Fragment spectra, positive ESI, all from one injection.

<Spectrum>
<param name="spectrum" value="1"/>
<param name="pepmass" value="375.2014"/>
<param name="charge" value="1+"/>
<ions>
<Peak mz="244.163" intensity="17"/>
<Peak mz="243.159" intensity="100" ion="C13H23O4+ (loss of C5H8O4)"/>
<Peak mz="229.144" intensity="11" ion="C12H21O4+ (loss of C6H10O4)"/>
<Peak mz="201.112" intensity="9" ion="C10H17O4+ (loss of C8H14O4)"/>
<Peak mz="189.113" intensity="3"/>
<Peak mz="187.097" intensity="5" ion="C9H15O4+ (loss of C9H16O4)"/>
<Peak mz="175.097" intensity="20" ion="C8H15O4+"/>
<Peak mz="157.086" intensity="12" ion="C8H13O3+"/>
<Peak mz="139.075" intensity="3"/>
<Peak mz="115.039" intensity="7" ion="C5H7O3+"/>
<Peak mz="113.060" intensity="3"/>
<Peak mz="111.081" intensity="10" ion="C7H11O+"/>
<Peak mz="97.065" intensity="3"/>
<Peak mz="90.977" intensity="6"/>
<Peak mz="87.044" intensity="5" ion="C4H7O2+"/>
<Peak mz="83.086" intensity="12" ion="C6H11+"/>
<Peak mz="69.070" intensity="17" ion="C5H9+"/>
<Peak mz="55.055" intensity="4"/>
</ions>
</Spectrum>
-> C18H31O8+; most likely C18H30O8 as [M+H]+. No structure assigned. tR 233 s.

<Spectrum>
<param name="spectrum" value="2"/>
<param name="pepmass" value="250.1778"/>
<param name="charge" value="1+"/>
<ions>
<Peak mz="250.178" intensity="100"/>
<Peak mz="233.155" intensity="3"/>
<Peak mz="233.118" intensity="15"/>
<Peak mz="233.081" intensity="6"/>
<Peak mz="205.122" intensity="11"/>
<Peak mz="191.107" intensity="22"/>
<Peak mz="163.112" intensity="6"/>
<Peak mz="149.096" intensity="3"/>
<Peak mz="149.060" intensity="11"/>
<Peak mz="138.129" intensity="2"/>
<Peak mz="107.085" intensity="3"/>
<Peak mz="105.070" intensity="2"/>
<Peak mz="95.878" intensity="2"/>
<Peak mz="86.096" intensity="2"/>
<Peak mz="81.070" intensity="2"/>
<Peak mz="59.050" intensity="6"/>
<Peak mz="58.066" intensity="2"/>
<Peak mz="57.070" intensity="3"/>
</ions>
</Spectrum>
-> The ion is C13H25NNaO2+. Another ion of the same compound would help confirm this. tR 235 s.

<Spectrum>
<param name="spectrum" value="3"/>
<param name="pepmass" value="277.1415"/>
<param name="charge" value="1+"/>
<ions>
<Peak mz="277.141" intensity="100" ion="C14H22NaO4+ precursor"/>
<Peak mz="259.173" intensity="36"/>
<Peak mz="213.923" intensity="7"/>
<Peak mz="181.159" intensity="16" ion="C12H21O+ (loss of C2HNaO3)"/>
<Peak mz="171.138" intensity="14" ion="C10H19O2+ (loss of C4H3NaO2)"/>
<Peak mz="163.148" intensity="22" ion="C12H19+ (loss of C2H3NaO4)"/>
<Peak mz="157.050" intensity="15" ion="C7H9O4+ (loss of C7H13Na)"/>
<Peak mz="149.023" intensity="11"/>
<Peak mz="123.117" intensity="10" ion="C9H15+ (loss of C5H7NaO4)"/>
<Peak mz="115.075" intensity="8" ion="C6H11O2+ (loss of C8H11NaO2)"/>
<Peak mz="109.101" intensity="10" ion="C8H13+ (loss of C6H9NaO4)"/>
<Peak mz="107.086" intensity="7" ion="C8H11+ (loss of C6H11NaO4)"/>
<Peak mz="95.086" intensity="9" ion="C7H11+ (loss of C7H11NaO4)"/>
<Peak mz="83.086" intensity="21" ion="C6H11+ (loss of C8H11NaO4)"/>
<Peak mz="81.070" intensity="10" ion="C6H9+ (loss of C8H13NaO4)"/>
<Peak mz="80.948" intensity="11"/>
<Peak mz="61.011" intensity="11"/>
<Peak mz="55.055" intensity="7" ion="C4H7+"/>
</ions>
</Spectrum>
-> C14H22NaO4+; most likely C14H22O4 as [M+Na]+. No structure assigned. Another ion of the same compound would help confirm this. tR 235 s.

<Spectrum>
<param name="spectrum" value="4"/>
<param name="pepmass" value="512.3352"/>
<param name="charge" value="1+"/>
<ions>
<Peak mz="512.334" intensity="6" ion="C24H51NO8P+ precursor"/>
<Peak mz="304.870" intensity="3"/>
<Peak mz="264.775" intensity="3"/>
<Peak mz="221.842" intensity="3"/>
<Peak mz="202.923" intensity="3"/>
<Peak mz="185.077" intensity="5"/>
<Peak mz="184.073" intensity="100" ion="C5H15NO4P+"/>
<Peak mz="179.165" intensity="3"/>
<Peak mz="135.012" intensity="3"/>
<Peak mz="125.000" intensity="6" ion="C2H6O4P+"/>
<Peak mz="105.111" intensity="4"/>
<Peak mz="104.107" intensity="93" ion="C5H14NO+"/>
<Peak mz="101.120" intensity="3"/>
<Peak mz="86.097" intensity="22" ion="C5H12N+"/>
<Peak mz="68.885" intensity="3"/>
<Peak mz="68.052" intensity="3"/>
<Peak mz="60.081" intensity="6" ion="C3H10N+"/>
<Peak mz="58.066" intensity="3"/>
</ions>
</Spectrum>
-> Tentatively the lipid LPC 16:0;O (C24H50NO8P, [M+H]+). tR 235 s.

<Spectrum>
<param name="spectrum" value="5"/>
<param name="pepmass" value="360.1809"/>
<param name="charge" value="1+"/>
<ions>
<Peak mz="325.242" intensity="1"/>
<Peak mz="300.074" intensity="1"/>
<Peak mz="229.057" intensity="1"/>
<Peak mz="164.079" intensity="11"/>
<Peak mz="163.076" intensity="100" ion="C10H11O2+ (loss of C10H15NO3)"/>
<Peak mz="138.150" intensity="1"/>
<Peak mz="126.985" intensity="1"/>
<Peak mz="123.080" intensity="1"/>
<Peak mz="109.101" intensity="1"/>
<Peak mz="106.037" intensity="2"/>
<Peak mz="105.034" intensity="42" ion="C7H5O+"/>
<Peak mz="95.049" intensity="1"/>
<Peak mz="93.070" intensity="1"/>
<Peak mz="90.977" intensity="1"/>
<Peak mz="90.042" intensity="1"/>
<Peak mz="81.013" intensity="1"/>
</ions>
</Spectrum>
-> [M+NH4]+ of C20H22O5; best candidate, uncertain: Di(propylene glycol) dibenzoate, CC(COCC(C)OC(=O)c1ccccc1)OC(=O)c1ccccc1. tR 237 s.
Structure candidates for C20H22O5 [M+NH4]+, most likely first: Di(propylene glycol) dibenzoate, CC(COCC(C)OC(=O)c1ccccc1)OC(=O)c1ccccc1: 63%; 2-(2-benzoyloxypropoxy)propyl benzoate, CC(COC(=O)c1ccccc1)OCC(C)OC(=O)c1ccccc1: 14%; 2-(1-benzoyloxypropan-2-yloxy)propyl benzoate, CC(COC(=O)c1ccccc1)OC(C)COC(=O)c1ccccc1: 6%; 3-(3-benzoyloxypropoxy)propyl benzoate, O=C(OCCCOCCCOC(=O)c1ccccc1)c1ccccc1: 4%; not listed: 13%

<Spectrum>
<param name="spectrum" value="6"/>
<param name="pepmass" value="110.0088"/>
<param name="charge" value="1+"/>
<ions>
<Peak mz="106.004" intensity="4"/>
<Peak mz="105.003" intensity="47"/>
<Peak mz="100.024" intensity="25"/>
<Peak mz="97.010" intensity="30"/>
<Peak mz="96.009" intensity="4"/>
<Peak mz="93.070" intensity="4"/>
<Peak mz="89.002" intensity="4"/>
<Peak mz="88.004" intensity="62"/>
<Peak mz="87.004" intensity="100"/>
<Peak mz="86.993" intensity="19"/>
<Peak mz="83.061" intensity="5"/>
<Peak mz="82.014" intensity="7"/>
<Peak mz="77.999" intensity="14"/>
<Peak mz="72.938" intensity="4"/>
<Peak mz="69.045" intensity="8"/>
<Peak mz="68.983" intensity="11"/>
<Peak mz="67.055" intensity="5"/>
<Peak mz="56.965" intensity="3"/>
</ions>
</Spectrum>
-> Reads as magnesium adduct ion (MgC3H4NO2+). This scan alone may not settle the call. tR 238 s.

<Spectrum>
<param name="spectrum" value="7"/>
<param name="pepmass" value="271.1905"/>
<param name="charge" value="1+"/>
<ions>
<Peak mz="271.191" intensity="100" ion="C15H27O4+ precursor"/>
<Peak mz="248.901" intensity="18"/>
<Peak mz="228.196" intensity="14"/>
<Peak mz="203.128" intensity="37" ion="C10H19O4+ (loss of C5H8)"/>
<Peak mz="192.138" intensity="21"/>
<Peak mz="155.143" intensity="16" ion="C10H19O+ (loss of C5H8O3)"/>
<Peak mz="139.112" intensity="47" ion="C9H15O+ (loss of C6H12O3)"/>
<Peak mz="137.133" intensity="29" ion="C10H17+ (loss of C5H10O4)"/>
<Peak mz="121.101" intensity="55" ion="C9H13+ (loss of C6H14O4)"/>
<Peak mz="107.086" intensity="18" ion="C8H11+ (loss of C7H16O4)"/>
<Peak mz="97.065" intensity="23" ion="C6H9O+ (loss of C9H18O3)"/>
<Peak mz="95.086" intensity="73" ion="C7H11+ (loss of C8H16O4)"/>
<Peak mz="93.070" intensity="26" ion="C7H9+ (loss of C8H18O4)"/>
<Peak mz="90.977" intensity="33"/>
<Peak mz="81.070" intensity="69" ion="C6H9+ (loss of C9H18O4)"/>
<Peak mz="76.040" intensity="25"/>
<Peak mz="69.070" intensity="79" ion="C5H9+"/>
<Peak mz="67.055" intensity="20" ion="C5H7+"/>
</ions>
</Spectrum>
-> C15H27O4+; most likely C15H26O4 as [M+H]+. No structure assigned. tR 241 s.
Structure candidates for C15H26O4 [M+H]+, most likely first: 3,3-dimethyl-1,5-dioxacyclopentadecane-6,15-dione, CC1(C)COC(=O)CCCCCCCCC(=O)OC1: 12%; C=C(C)CCOC(=O)CCCCCCCCC(=O)O (in silico): 8%; 1,7-dioxacycloheptadecane-8,17-dione, O=C1CCCCCCCCC(=O)OCCCCCO1: 6%; C=CCCCOC(=O)CCCCCCCCC(=O)O (in silico): 3%; not listed: 71%

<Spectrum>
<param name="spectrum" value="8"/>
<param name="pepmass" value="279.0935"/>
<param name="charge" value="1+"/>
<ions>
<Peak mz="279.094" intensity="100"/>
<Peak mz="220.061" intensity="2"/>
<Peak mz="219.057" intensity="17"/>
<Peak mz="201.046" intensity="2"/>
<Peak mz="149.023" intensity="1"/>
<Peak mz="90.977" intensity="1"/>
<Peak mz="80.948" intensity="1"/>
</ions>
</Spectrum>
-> Tentative composition C18H16OP+. tR 242 s.

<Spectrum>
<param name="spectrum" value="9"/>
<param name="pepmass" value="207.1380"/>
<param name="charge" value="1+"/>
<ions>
<Peak mz="207.138" intensity="69" ion="C13H19O2+ precursor"/>
<Peak mz="190.131" intensity="6"/>
<Peak mz="189.127" intensity="37" ion="C13H17O+ (loss of H2O)"/>
<Peak mz="166.131" intensity="7"/>
<Peak mz="165.128" intensity="63" ion="C11H17O+ (loss of C2H2O)"/>
<Peak mz="161.133" intensity="10" ion="C12H17+ (loss of CH2O2)"/>
<Peak mz="147.117" intensity="31" ion="C11H15+ (loss of C2H4O2)"/>
<Peak mz="143.997" intensity="29"/>
<Peak mz="137.133" intensity="7" ion="C10H17+ (loss of C3H2O2)"/>
<Peak mz="135.081" intensity="22" ion="C9H11O+ (loss of C4H8O)"/>
<Peak mz="125.986" intensity="30"/>
<Peak mz="119.086" intensity="14" ion="C9H11+ (loss of C4H8O2)"/>
<Peak mz="117.070" intensity="7" ion="C9H9+ (loss of C4H10O2)"/>
<Peak mz="107.086" intensity="13" ion="C8H11+ (loss of C5H8O2)"/>
<Peak mz="105.070" intensity="8" ion="C8H9+ (loss of C5H10O2)"/>
<Peak mz="102.970" intensity="12"/>
<Peak mz="93.070" intensity="12" ion="C7H9+ (loss of C6H10O2)"/>
<Peak mz="84.960" intensity="100"/>
</ions>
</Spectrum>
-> C13H19O2+; most likely C13H18O2 as [M+H]+. No structure assigned. tR 243 s.

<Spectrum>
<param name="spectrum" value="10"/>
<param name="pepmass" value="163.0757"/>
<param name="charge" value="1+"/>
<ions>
<Peak mz="163.076" intensity="24" ion="C10H11O2+ precursor"/>
<Peak mz="140.030" intensity="2"/>
<Peak mz="119.975" intensity="4"/>
<Peak mz="118.968" intensity="2"/>
<Peak mz="116.952" intensity="2"/>
<Peak mz="116.071" intensity="18"/>
<Peak mz="115.008" intensity="2"/>
<Peak mz="106.037" intensity="5"/>
<Peak mz="105.070" intensity="4"/>
<Peak mz="105.034" intensity="100" ion="C7H5O+ (loss of C3H6O)"/>
<Peak mz="100.024" intensity="3"/>
<Peak mz="95.049" intensity="2"/>
<Peak mz="89.060" intensity="3"/>
<Peak mz="83.995" intensity="2"/>
<Peak mz="83.868" intensity="2"/>
<Peak mz="73.029" intensity="4" ion="C3H5O2+ (loss of C7H6)"/>
<Peak mz="72.045" intensity="3"/>
<Peak mz="57.070" intensity="3"/>
</ions>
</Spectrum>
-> The ion is C10H11O2+. This scan alone may not settle the call. tR 252 s.
Structure candidates for C10H10O2 [M+H]+, most likely first: Benzoylacetone, CC(=O)CC(=O)c1ccccc1: 35%; Allyl benzoate, C=CCOC(=O)c1ccccc1: 16%; not listed: 49%

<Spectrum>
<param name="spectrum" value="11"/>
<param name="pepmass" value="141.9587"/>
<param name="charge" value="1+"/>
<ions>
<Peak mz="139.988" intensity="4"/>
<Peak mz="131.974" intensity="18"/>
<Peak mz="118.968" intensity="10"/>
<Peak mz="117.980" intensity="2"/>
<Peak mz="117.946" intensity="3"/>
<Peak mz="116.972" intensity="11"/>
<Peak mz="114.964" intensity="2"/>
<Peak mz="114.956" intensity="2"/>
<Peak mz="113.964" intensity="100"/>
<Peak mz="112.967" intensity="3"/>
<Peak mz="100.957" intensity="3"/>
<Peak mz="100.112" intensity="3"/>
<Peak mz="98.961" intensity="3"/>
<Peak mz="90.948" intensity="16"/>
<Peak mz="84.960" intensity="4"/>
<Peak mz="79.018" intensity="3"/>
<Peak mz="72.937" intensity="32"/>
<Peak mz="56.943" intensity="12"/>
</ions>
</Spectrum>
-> Reads as inorganic or metal-containing ion. tR 256 s.

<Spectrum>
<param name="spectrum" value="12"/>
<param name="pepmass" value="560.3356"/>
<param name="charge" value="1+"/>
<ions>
<Peak mz="542.325" intensity="3"/>
<Peak mz="524.315" intensity="1"/>
<Peak mz="185.077" intensity="4"/>
<Peak mz="184.073" intensity="98" ion="C5H15NO4P+"/>
<Peak mz="125.000" intensity="9" ion="C2H6O4P+"/>
<Peak mz="105.110" intensity="4"/>
<Peak mz="104.107" intensity="100" ion="C5H14NO+"/>
<Peak mz="86.097" intensity="22" ion="C5H12N+"/>
<Peak mz="60.081" intensity="6" ion="C3H10N+"/>
</ions>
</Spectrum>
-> C28H51NO8P+; most likely C28H50NO8P as [M+H]+. No structure assigned. tR 257 s.

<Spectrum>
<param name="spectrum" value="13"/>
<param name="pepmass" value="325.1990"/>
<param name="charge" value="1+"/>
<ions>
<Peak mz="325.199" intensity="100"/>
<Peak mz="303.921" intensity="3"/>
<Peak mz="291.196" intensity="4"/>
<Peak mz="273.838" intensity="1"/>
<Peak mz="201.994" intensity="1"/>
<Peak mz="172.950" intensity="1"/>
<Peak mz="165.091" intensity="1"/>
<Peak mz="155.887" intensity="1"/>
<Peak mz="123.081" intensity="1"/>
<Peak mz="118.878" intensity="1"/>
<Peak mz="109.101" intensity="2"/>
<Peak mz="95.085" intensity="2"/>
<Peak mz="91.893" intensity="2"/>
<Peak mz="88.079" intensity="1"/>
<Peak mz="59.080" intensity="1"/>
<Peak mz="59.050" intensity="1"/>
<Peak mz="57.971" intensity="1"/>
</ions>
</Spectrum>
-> The ion is C16H30NaO5+. Another ion of the same compound would help confirm this. tR 257 s.

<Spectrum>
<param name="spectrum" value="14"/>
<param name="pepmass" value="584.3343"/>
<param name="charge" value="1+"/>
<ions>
<Peak mz="463.563" intensity="2"/>
<Peak mz="456.532" intensity="2"/>
<Peak mz="369.111" intensity="2"/>
<Peak mz="352.034" intensity="2"/>
<Peak mz="196.918" intensity="2"/>
<Peak mz="193.225" intensity="2"/>
<Peak mz="185.077" intensity="4"/>
<Peak mz="184.073" intensity="90" ion="C5H15NO4P+"/>
<Peak mz="158.956" intensity="1"/>
<Peak mz="140.930" intensity="2"/>
<Peak mz="137.169" intensity="2"/>
<Peak mz="125.000" intensity="8" ion="C2H6O4P+"/>
<Peak mz="116.033" intensity="1"/>
<Peak mz="105.111" intensity="5"/>
<Peak mz="104.107" intensity="100" ion="C5H14NO+"/>
<Peak mz="86.097" intensity="23" ion="C5H12N+"/>
<Peak mz="60.081" intensity="9" ion="C3H10N+"/>
</ions>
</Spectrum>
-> Tentatively the lipid LPC 22:6;O (C30H50NO8P, [M+H]+). tR 257 s.

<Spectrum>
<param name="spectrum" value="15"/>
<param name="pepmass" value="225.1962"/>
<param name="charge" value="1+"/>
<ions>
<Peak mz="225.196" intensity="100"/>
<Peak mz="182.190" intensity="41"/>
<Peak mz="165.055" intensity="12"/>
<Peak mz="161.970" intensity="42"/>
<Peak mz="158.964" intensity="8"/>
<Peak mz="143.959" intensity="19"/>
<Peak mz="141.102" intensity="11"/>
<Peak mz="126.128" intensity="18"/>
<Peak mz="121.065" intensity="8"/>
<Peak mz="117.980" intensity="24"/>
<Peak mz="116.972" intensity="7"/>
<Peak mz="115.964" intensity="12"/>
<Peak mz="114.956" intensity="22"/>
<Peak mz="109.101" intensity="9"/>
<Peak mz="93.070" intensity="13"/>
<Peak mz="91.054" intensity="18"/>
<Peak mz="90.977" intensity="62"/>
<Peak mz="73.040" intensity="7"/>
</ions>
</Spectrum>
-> The ion is C13H25N2O+. This scan alone may not settle the call. tR 259 s.

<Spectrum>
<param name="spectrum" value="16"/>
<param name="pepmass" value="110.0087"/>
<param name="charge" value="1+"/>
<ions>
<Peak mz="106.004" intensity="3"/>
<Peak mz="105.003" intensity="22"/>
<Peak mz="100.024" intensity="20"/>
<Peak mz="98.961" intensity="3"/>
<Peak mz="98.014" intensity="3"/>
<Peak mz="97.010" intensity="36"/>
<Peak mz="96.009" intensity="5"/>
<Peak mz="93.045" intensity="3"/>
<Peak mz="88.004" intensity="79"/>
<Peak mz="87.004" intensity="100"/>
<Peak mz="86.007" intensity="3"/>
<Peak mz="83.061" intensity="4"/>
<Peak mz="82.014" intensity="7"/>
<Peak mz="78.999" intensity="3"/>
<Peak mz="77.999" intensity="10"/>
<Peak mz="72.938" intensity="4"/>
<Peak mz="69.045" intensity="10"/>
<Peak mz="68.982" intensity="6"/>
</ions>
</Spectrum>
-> Reads as magnesium adduct ion (MgC3H4NO2+). tR 262 s.

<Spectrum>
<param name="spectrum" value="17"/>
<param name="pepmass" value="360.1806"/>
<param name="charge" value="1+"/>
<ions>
<Peak mz="311.170" intensity="1"/>
<Peak mz="251.931" intensity="1"/>
<Peak mz="229.887" intensity="1"/>
<Peak mz="227.011" intensity="1"/>
<Peak mz="215.165" intensity="1"/>
<Peak mz="184.010" intensity="1"/>
<Peak mz="165.104" intensity="1"/>
<Peak mz="164.079" intensity="14"/>
<Peak mz="163.076" intensity="100" ion="C10H11O2+ (loss of C10H15NO3)"/>
<Peak mz="121.101" intensity="1"/>
<Peak mz="109.101" intensity="1"/>
<Peak mz="106.037" intensity="2"/>
<Peak mz="105.034" intensity="33" ion="C7H5O+"/>
<Peak mz="97.065" intensity="1"/>
<Peak mz="95.086" intensity="1"/>
<Peak mz="95.049" intensity="2"/>
<Peak mz="91.890" intensity="1"/>
<Peak mz="90.977" intensity="2"/>
</ions>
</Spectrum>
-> [M+NH4]+ of C20H22O5; best candidate, uncertain: Di(propylene glycol) dibenzoate, CC(COCC(C)OC(=O)c1ccccc1)OC(=O)c1ccccc1. tR 263 s.
Structure candidates for C20H22O5 [M+NH4]+, most likely first: Di(propylene glycol) dibenzoate, CC(COCC(C)OC(=O)c1ccccc1)OC(=O)c1ccccc1: 62%; 2-(2-benzoyloxypropoxy)propyl benzoate, CC(COC(=O)c1ccccc1)OCC(C)OC(=O)c1ccccc1: 14%; 2-(1-benzoyloxypropan-2-yloxy)propyl benzoate, CC(COC(=O)c1ccccc1)OC(C)COC(=O)c1ccccc1: 6%; 3-(3-benzoyloxypropoxy)propyl benzoate, O=C(OCCCOCCCOC(=O)c1ccccc1)c1ccccc1: 4%; not listed: 14%

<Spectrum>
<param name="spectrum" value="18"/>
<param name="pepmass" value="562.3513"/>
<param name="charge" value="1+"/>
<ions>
<Peak mz="376.422" intensity="5"/>
<Peak mz="234.151" intensity="5"/>
<Peak mz="233.807" intensity="5"/>
<Peak mz="184.074" intensity="99" ion="C5H15NO4P+"/>
<Peak mz="180.979" intensity="6"/>
<Peak mz="106.895" intensity="6"/>
<Peak mz="105.110" intensity="6"/>
<Peak mz="104.925" intensity="5"/>
<Peak mz="104.107" intensity="100" ion="C5H14NO+"/>
<Peak mz="86.097" intensity="24" ion="C5H12N+"/>
<Peak mz="60.081" intensity="5" ion="C3H10N+"/>
</ions>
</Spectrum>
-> Probably PC 20:2, C28H52NO8P, as [M+H]+. tR 263 s.

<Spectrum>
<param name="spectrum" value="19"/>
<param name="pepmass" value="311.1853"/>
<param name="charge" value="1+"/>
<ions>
<Peak mz="311.184" intensity="20" ion="C17H27O5+ precursor"/>
<Peak mz="293.174" intensity="11" ion="C17H25O4+ (loss of H2O)"/>
<Peak mz="255.124" intensity="11" ion="C13H19O5+ (loss of C4H8)"/>
<Peak mz="248.901" intensity="17"/>
<Peak mz="242.262" intensity="8"/>
<Peak mz="238.116" intensity="23"/>
<Peak mz="237.112" intensity="94" ion="C13H17O4+ (loss of C4H10O)"/>
<Peak mz="210.121" intensity="15"/>
<Peak mz="209.117" intensity="100" ion="C12H17O3+ (loss of C5H10O2)"/>
<Peak mz="181.122" intensity="7" ion="C11H17O2+ (loss of C6H10O3)"/>
<Peak mz="153.055" intensity="15" ion="C8H9O3+ (loss of C9H18O2)"/>
<Peak mz="125.060" intensity="8" ion="C7H9O2+ (loss of C10H18O3)"/>
<Peak mz="114.130" intensity="8"/>
<Peak mz="111.044" intensity="9" ion="C6H7O2+"/>
<Peak mz="95.086" intensity="12" ion="C7H11+"/>
<Peak mz="90.977" intensity="10"/>
<Peak mz="67.016" intensity="7"/>
<Peak mz="57.070" intensity="32" ion="C4H9+"/>
</ions>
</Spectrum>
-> C17H27O5+; most likely C17H26O5 as [M+H]+. No structure assigned. tR 265 s.

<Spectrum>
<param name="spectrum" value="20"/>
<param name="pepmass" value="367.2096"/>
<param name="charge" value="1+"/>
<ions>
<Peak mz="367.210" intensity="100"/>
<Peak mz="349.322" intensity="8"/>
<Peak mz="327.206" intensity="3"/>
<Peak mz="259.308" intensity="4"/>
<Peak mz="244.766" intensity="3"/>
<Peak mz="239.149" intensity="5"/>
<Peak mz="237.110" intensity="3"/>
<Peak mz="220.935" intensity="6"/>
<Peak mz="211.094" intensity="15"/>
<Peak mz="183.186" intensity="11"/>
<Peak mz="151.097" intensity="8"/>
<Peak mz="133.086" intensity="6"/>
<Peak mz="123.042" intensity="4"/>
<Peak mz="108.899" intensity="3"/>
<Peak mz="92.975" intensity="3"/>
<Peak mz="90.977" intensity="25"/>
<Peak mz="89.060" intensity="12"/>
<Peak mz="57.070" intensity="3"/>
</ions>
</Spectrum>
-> C18H32NaO6+; most likely C18H32O6 as [M+Na]+. No structure assigned. tR 266 s.

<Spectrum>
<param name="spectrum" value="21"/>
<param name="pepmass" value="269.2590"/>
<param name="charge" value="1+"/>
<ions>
<Peak mz="269.259" intensity="98" ion="C16H33N2O+ precursor"/>
<Peak mz="260.259" intensity="5"/>
<Peak mz="226.253" intensity="9" ion="C15H32N+ (loss of HNCO)"/>
<Peak mz="163.076" intensity="10"/>
<Peak mz="152.808" intensity="5"/>
<Peak mz="111.117" intensity="7" ion="C8H15+ (loss of C8H18N2O)"/>
<Peak mz="105.034" intensity="5"/>
<Peak mz="97.101" intensity="12" ion="C7H13+ (loss of C9H20N2O)"/>
<Peak mz="95.086" intensity="10" ion="C7H11+ (loss of C9H22N2O)"/>
<Peak mz="87.044" intensity="5"/>
<Peak mz="83.086" intensity="16" ion="C6H11+ (loss of C10H22N2O)"/>
<Peak mz="81.070" intensity="11" ion="C6H9+ (loss of C10H24N2O)"/>
<Peak mz="73.040" intensity="100" ion="C2H5N2O+ (loss of C14H28)"/>
<Peak mz="72.045" intensity="5" ion="C3H6NO+ (loss of C13H27N)"/>
<Peak mz="69.070" intensity="26" ion="C5H9+"/>
<Peak mz="61.040" intensity="19"/>
<Peak mz="57.070" intensity="12" ion="C4H9+"/>
<Peak mz="55.055" intensity="12" ion="C4H7+"/>
</ions>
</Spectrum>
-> C16H33N2O+; most likely C16H32N2O as [M+H]+. No structure assigned. tR 268 s.

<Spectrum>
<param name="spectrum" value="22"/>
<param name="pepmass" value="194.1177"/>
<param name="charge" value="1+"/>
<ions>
<Peak mz="194.118" intensity="100" ion="C11H16NO2+ precursor"/>
<Peak mz="172.978" intensity="15"/>
<Peak mz="154.967" intensity="4"/>
<Peak mz="149.962" intensity="13"/>
<Peak mz="143.975" intensity="4"/>
<Peak mz="136.048" intensity="4"/>
<Peak mz="135.117" intensity="21" ion="C10H15+ (loss of CHNO2)"/>
<Peak mz="135.044" intensity="54" ion="C8H7O2+ (loss of C3H9N)"/>
<Peak mz="131.951" intensity="16"/>
<Peak mz="126.972" intensity="11"/>
<Peak mz="125.964" intensity="11"/>
<Peak mz="119.951" intensity="4"/>
<Peak mz="113.941" intensity="5"/>
<Peak mz="103.956" intensity="4"/>
<Peak mz="89.060" intensity="10"/>
<Peak mz="85.946" intensity="6"/>
<Peak mz="83.930" intensity="7"/>
<Peak mz="58.066" intensity="19" ion="C3H8N+ (loss of C8H8O2)"/>
</ions>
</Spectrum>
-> Tentative composition C11H16NO2+. tR 269 s.
Structure candidates, most likely first: (3-carboxyphenyl)methyl-trimethylazanium, C[N+](C)(C)Cc1cccc(C(=O)O)c1 as [M]+: 34%; (4-carboxyphenyl)methyl-trimethylazanium, C[N+](C)(C)Cc1ccc(C(=O)O)cc1 as [M]+: 12%; 1,3-Benzodioxolylbutanamine, CCC(N)Cc1ccc2c(c1)OCO2 as [M+H]+: 5%; not listed: 49%

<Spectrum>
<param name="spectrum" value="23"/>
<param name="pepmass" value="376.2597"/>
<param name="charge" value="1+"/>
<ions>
<Peak mz="376.260" intensity="100" ion="C21H34N3O3+ precursor"/>
<Peak mz="358.249" intensity="2" ion="C21H32N3O2+ (loss of H2O)"/>
<Peak mz="303.190" intensity="3"/>
<Peak mz="302.187" intensity="17" ion="C17H24N3O2+ (loss of C4H10O)"/>
<Peak mz="294.190" intensity="1"/>
<Peak mz="293.205" intensity="1"/>
<Peak mz="293.186" intensity="8" ion="C16H25N2O3+ (loss of C5H9N)"/>
<Peak mz="292.202" intensity="6" ion="C16H26N3O2+ (piece *Nc1cc(NC(=O)C(C)(C)C)cc(NC(=O)C(C)(C)C)c1)"/>
<Peak mz="276.180" intensity="1"/>
<Peak mz="275.176" intensity="4" ion="C16H23N2O2+ (piece *c1cc(NC(=O)C(C)(C)C)cc(NC(=O)C(C)(C)C)c1)"/>
<Peak mz="219.113" intensity="2" ion="C12H15N2O2+ (loss of C9H19NO)"/>
<Peak mz="218.129" intensity="2" ion="C12H16N3O+ (loss of C9H18O2)"/>
<Peak mz="210.132" intensity="1"/>
<Peak mz="210.113" intensity="1" ion="C11H16NO3+ (loss of C10H18N2)"/>
<Peak mz="209.129" intensity="7" ion="C11H17N2O2+ (loss of C10H17NO)"/>
<Peak mz="126.055" intensity="2" ion="C6H8NO2+"/>
<Peak mz="125.071" intensity="1" ion="C6H9N2O+"/>
<Peak mz="57.070" intensity="16" ion="C4H9+ (piece *C(C)(C)C)"/>
</ions>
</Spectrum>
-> Likely CC(C)(C)C(=O)Nc1cc(NC(=O)C(C)(C)C)cc(NC(=O)C(C)(C)C)c1 (C21H33N3O3, [M+H]+). Class: Benzene and substituted derivatives. tR 269 s.
Structure candidates for C21H33N3O3 [M+H]+, most likely first: CC(C)(C)C(=O)Nc1cc(NC(=O)C(C)(C)C)cc(NC(=O)C(C)(C)C)c1: 74%; not listed: 26%

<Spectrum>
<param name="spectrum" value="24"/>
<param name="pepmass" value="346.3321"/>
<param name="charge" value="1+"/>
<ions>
<Peak mz="346.332" intensity="100" ion="C20H44NO3+ precursor"/>
<Peak mz="328.321" intensity="4" ion="C20H42NO2+ (loss of H2O)"/>
<Peak mz="295.805" intensity="3"/>
<Peak mz="285.299" intensity="7"/>
<Peak mz="284.295" intensity="38" ion="C18H38NO+ (loss of C2H6O2)"/>
<Peak mz="167.074" intensity="3"/>
<Peak mz="158.845" intensity="2"/>
<Peak mz="149.060" intensity="9"/>
<Peak mz="123.117" intensity="3" ion="C9H15+"/>
<Peak mz="115.998" intensity="2"/>
<Peak mz="105.070" intensity="2" ion="C8H9+"/>
<Peak mz="102.091" intensity="6" ion="C5H12NO+"/>
<Peak mz="90.977" intensity="13"/>
<Peak mz="88.076" intensity="8" ion="C4H10NO+"/>
<Peak mz="80.948" intensity="4"/>
<Peak mz="70.066" intensity="4" ion="C4H8N+"/>
<Peak mz="62.030" intensity="2"/>
<Peak mz="56.044" intensity="2"/>
</ions>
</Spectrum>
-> [M+H]+ of C20H43NO3; a weak lead is 2-[2-(2-hydroxyethoxy)ethyl-tetradecylamino]ethanol, CCCCCCCCCCCCCCN(CCO)CCOCCO or something close to it. tR 273 s.
Structure candidates for C20H43NO3 [M+H]+, most likely first: 2-[2-(2-hydroxyethoxy)ethyl-tetradecylamino]ethanol, CCCCCCCCCCCCCCN(CCO)CCOCCO: 52%; not listed: 48%

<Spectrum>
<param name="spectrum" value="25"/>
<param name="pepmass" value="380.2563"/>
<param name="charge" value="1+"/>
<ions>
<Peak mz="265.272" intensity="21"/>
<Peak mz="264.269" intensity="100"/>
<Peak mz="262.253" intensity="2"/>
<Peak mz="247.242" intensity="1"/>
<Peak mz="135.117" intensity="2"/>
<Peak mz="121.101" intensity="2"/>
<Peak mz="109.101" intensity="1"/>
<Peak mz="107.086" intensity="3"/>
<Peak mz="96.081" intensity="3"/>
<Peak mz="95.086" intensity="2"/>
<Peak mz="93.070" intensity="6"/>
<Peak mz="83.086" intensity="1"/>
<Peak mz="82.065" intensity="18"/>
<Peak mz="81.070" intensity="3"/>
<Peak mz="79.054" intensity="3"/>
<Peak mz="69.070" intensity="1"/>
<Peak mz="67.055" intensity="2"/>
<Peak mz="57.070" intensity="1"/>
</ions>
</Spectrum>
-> Probably SPBP 18:1;O2, C18H38NO5P, as [M+H]+. Much of the strong signal is not assigned to this ion. tR 274 s.

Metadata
Organism: Mus musculus
Acquired on: Q Exactive
Preparation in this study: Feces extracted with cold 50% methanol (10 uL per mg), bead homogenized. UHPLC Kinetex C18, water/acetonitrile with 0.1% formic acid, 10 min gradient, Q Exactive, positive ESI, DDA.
Method: C18 positive mode DDA Q Exactive
Material: serum
Data set: Maternal Infant Mouse Antibiotics
